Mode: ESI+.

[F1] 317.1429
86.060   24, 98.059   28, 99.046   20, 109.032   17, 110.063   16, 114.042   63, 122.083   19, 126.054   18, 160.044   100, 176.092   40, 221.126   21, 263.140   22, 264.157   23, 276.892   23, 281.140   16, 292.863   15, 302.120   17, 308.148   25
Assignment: By mass alone: 86.060 C4H8NO+. No formula scored well. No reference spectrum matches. RT = 1.4 min

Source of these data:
Source: Homo sapiens
Acquired on: maXis
Preparation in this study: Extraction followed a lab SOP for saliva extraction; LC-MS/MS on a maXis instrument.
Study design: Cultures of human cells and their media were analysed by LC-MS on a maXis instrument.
Method: maXis
Material: cell culture
Dataset: Human cell cultures
